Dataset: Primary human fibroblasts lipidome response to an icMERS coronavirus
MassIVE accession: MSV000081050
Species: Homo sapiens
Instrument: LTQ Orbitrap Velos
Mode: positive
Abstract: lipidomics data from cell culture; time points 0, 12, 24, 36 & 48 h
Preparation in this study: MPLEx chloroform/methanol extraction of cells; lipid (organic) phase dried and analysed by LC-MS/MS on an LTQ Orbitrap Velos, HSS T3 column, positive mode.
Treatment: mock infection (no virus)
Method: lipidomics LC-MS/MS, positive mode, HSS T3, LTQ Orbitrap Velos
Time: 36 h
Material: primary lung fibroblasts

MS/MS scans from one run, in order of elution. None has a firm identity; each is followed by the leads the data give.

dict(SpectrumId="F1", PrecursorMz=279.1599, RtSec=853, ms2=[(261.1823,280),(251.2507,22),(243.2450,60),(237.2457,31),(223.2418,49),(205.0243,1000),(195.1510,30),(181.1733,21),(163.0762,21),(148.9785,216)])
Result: Ion formula C16H23O4+; adduct and structure open. This scan alone may not settle the call. Much of the strong signal is not assigned to this ion.

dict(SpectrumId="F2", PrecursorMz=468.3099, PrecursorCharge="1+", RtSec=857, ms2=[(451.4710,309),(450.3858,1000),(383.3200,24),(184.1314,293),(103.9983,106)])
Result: Ion formula probably C22H47NO7P+. Much of the strong signal is not assigned to this ion.

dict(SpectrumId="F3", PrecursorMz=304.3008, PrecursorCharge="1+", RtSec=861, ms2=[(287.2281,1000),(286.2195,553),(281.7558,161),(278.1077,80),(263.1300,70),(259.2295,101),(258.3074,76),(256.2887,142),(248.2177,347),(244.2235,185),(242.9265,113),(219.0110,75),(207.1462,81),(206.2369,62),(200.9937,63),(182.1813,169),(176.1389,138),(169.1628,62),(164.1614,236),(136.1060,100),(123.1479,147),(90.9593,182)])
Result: Ion formula C21H38N+; adduct and structure open. This scan alone may not settle the call. Much of the strong signal is not assigned to this ion.

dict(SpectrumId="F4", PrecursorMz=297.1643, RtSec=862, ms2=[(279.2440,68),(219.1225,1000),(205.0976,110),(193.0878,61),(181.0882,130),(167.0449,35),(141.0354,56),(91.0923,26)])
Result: Ion formula C23H21+; adduct and structure open. This scan alone may not settle the call. Much of the strong signal is not assigned to this ion.

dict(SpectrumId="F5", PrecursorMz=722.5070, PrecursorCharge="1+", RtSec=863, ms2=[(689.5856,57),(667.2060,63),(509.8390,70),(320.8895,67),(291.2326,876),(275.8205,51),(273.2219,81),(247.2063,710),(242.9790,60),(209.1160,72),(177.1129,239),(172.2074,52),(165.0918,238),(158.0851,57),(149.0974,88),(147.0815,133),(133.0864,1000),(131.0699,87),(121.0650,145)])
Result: Tentatively CCCCCCCCCc1ccc(OCCOCCOCCOCCOCCOCCOCCOCCOCCOCCOCCO)cc1 or a related isomer (C37H68O12, [M+NH4]+). Estimated probability 0.52.
Structure candidates for C37H68O12 [M+NH4]+, most likely first: 39% CCCCCCCCCc1ccc(OCCOCCOCCOCCOCCOCCOCCOCCOCCOCCOCCO)cc1; 5% CCCCCCC(C)(C)c1ccc(OCCOCCOCCOCCOCCOCCOCCOCCOCCOCCOCCO)cc1; 5% CCC(C)CCC(CC)c1ccc(OCCOCCOCCOCCOCCOCCOCCOCCOCCOCCOCCO)cc1; 4% CCCCCC(C)(CC)c1ccc(OCCOCCOCCOCCOCCOCCOCCOCCOCCOCCOCCO)cc1; 47% not listed
Peaks: 121.0650: C8H9O+; 131.0699: C6H11O3+; 133.0864: C6H13O3+; 147.0815: C10H11O+; 165.0918: C10H13O2+; 177.1129: C8H17O4+; 247.2063: C17H27O+; 273.2219: C19H29O+; 291.2326: C19H31O2+

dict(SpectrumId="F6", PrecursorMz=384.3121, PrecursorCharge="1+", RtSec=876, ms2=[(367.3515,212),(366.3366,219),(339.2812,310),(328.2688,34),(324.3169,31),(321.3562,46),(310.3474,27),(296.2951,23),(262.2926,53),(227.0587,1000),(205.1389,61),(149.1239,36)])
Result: Ion formula C22H42NO4+; adduct and structure open. This scan alone may not settle the call. Much of the strong signal is not assigned to this ion.

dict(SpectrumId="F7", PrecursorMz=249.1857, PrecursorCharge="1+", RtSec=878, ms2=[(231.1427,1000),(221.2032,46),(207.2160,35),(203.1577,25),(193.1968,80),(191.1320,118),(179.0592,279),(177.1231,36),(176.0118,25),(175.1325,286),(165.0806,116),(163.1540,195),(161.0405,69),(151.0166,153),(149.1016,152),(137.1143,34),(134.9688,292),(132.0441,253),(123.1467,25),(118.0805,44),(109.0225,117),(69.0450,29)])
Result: Ion formula C16H25O2+; adduct and structure open. This scan alone may not settle the call. Much of the strong signal is not assigned to this ion.

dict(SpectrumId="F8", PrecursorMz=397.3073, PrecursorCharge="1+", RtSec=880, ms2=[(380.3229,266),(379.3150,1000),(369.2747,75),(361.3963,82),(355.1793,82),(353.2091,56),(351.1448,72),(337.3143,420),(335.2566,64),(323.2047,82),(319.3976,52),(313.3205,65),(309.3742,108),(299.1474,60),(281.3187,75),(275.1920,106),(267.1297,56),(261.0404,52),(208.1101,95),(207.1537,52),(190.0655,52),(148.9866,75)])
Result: Ion formula probably C22H41N2O4+. This scan alone may not settle the call. Much of the strong signal is not assigned to this ion.

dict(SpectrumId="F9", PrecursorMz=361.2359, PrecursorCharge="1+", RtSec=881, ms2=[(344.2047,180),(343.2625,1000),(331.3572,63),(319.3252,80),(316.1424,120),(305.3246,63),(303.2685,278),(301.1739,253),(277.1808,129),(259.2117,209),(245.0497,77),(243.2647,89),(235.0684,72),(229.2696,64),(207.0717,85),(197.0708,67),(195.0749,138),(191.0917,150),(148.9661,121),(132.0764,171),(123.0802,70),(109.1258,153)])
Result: Ion formula probably C20H34NaO4+. This ion alone may not settle the call. Much of the strong signal is not assigned to this ion.

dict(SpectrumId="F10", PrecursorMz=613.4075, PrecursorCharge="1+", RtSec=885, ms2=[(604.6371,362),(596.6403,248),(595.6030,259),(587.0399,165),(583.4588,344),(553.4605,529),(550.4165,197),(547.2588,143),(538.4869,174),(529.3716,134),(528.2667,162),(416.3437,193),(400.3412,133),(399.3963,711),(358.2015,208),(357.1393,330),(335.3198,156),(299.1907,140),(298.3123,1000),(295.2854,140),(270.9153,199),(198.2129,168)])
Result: Ion formula probably C32H57N2O9+. This scan alone may not settle the call.

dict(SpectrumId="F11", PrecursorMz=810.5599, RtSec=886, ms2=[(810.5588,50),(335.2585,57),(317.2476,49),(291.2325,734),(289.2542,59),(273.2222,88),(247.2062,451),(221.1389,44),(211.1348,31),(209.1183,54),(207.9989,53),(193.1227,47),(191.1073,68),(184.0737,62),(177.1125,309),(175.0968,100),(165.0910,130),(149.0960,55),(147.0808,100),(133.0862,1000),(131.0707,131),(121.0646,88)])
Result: Tentatively CCCCCCCCCc1ccc(OCCOCCOCCOCCOCCOCCOCCOCCOCCOCCOCCOCCOCCO)cc1 or a related isomer (C41H76O14, [M+NH4]+). Likely class: Phenol ethers. Estimated probability 0.53.
Structure candidates for C41H76O14 [M+NH4]+, most likely first: 38% CCCCCCCCCc1ccc(OCCOCCOCCOCCOCCOCCOCCOCCOCCOCCOCCOCCOCCO)cc1; 6% CCC(C)CCC(CC)c1ccc(OCCOCCOCCOCCOCCOCCOCCOCCOCCOCCOCCOCCOCCO)cc1; 5% CCCCCCC(C)(C)c1ccc(OCCOCCOCCOCCOCCOCCOCCOCCOCCOCCOCCOCCOCCO)cc1; 4% CCCCCC(C)(CC)c1ccc(OCCOCCOCCOCCOCCOCCOCCOCCOCCOCCOCCOCCOCCO)cc1; 47% not listed
Peaks: 121.0646: C8H9O+; 131.0707: C6H11O3+; 133.0862: C6H13O3+; 147.0808: C10H11O+; 149.0960: C10H13O+; 165.0910: C10H13O2+; 175.0968: C8H15O4+; 177.1125: C8H17O4+; 191.1073: C12H15O2+; 193.1227: C12H17O2+; 209.1183: C12H17O3+; 221.1389: C10H21O5+; 247.2062: C17H27O+; 273.2222: C19H29O+; 289.2542: C20H33O+; 291.2325: C19H31O2+; 317.2476: C21H33O2+; 335.2585: C21H35O3+; 810.5588: precursor

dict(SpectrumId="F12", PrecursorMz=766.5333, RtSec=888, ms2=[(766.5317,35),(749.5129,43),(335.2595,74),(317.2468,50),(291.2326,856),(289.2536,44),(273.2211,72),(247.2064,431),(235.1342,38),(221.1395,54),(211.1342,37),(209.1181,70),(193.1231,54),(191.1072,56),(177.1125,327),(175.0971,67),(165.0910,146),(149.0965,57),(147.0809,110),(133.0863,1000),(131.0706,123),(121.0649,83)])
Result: Tentatively CCCCCCCCCc1ccc(OCCOCCOCCOCCOCCOCCOCCOCCOCCOCCOCCOCCO)cc1 or a related isomer (C39H72O13, [M+NH4]+). Likely class: Phenol ethers. Estimated probability 0.53.
Structure candidates for C39H72O13 [M+NH4]+, most likely first: 36% CCCCCCCCCc1ccc(OCCOCCOCCOCCOCCOCCOCCOCCOCCOCCOCCOCCO)cc1; 4% CCC(C)CCC(CC)c1ccc(OCCOCCOCCOCCOCCOCCOCCOCCOCCOCCOCCOCCO)cc1; 3% CCCCCCC(C)(C)c1ccc(OCCOCCOCCOCCOCCOCCOCCOCCOCCOCCOCCOCCO)cc1; 57% not listed
Peaks: 121.0649: C8H9O+; 131.0706: C6H11O3+; 133.0863: C6H13O3+; 147.0809: C10H11O+; 149.0965: C10H13O+; 165.0910: C10H13O2+; 175.0971: C8H15O4+; 177.1125: C8H17O4+; 191.1072: C12H15O2+; 193.1231: C12H17O2+; 209.1181: C12H17O3+; 221.1395: C10H21O5+; 247.2064: C17H27O+; 273.2211: C19H29O+; 289.2536: C20H33O+; 291.2326: C19H31O2+; 335.2595: C21H35O3+; 766.5317: precursor

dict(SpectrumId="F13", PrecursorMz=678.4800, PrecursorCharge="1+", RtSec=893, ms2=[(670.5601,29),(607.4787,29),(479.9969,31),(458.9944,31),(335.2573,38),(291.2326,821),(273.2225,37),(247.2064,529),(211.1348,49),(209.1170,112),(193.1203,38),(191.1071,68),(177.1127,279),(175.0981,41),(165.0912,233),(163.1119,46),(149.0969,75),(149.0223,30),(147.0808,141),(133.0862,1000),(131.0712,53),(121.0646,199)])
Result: Tentatively CCCCCCCCCc1ccc(OCCOCCOCCOCCOCCOCCOCCOCCOCCOCCO)cc1 or a related isomer (C35H64O11, [M+NH4]+). Estimated probability 0.53.
Structure candidates for C35H64O11 [M+NH4]+, most likely first: 34% CCCCCCCCCc1ccc(OCCOCCOCCOCCOCCOCCOCCOCCOCCOCCO)cc1; 6% CC(C)CC(C)CC(C)c1ccc(OCCOCCOCCOCCOCCOCCOCCOCCOCCOCCO)cc1; 6% CCC(C)CCC(CC)c1ccc(OCCOCCOCCOCCOCCOCCOCCOCCOCCOCCO)cc1; 4% CCCCCCC(C)(C)c1ccc(OCCOCCOCCOCCOCCOCCOCCOCCOCCOCCO)cc1; 3% CC(C)CCCCCCc1ccc(OCCOCCOCCOCCOCCOCCOCCOCCOCCOCCO)cc1; 47% not listed
Peaks: 121.0646: C8H9O+; 131.0712: C6H11O3+; 133.0862: C6H13O3+; 147.0808: C10H11O+; 149.0969: C10H13O+; 163.1119: C11H15O+; 165.0912: C10H13O2+; 177.1127: C8H17O4+; 191.1071: C12H15O2+; 209.1170: C12H17O3+; 247.2064: C17H27O+; 291.2326: C19H31O2+

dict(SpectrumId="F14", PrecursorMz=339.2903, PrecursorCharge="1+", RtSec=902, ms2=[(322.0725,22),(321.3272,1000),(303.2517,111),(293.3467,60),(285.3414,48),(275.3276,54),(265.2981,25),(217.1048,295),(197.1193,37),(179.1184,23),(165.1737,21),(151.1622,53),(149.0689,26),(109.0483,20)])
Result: Ion formula C21H39O3+; adduct and structure open. This scan alone may not settle the call. Much of the strong signal is not assigned to this ion.

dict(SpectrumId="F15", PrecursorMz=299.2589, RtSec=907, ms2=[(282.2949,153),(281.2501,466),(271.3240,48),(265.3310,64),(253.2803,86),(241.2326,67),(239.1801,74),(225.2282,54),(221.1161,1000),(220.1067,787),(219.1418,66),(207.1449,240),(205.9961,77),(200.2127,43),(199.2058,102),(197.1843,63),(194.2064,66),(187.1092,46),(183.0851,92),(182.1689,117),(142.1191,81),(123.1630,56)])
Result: Ion formula probably C18H35O3+. Much of the strong signal is not assigned to this ion.
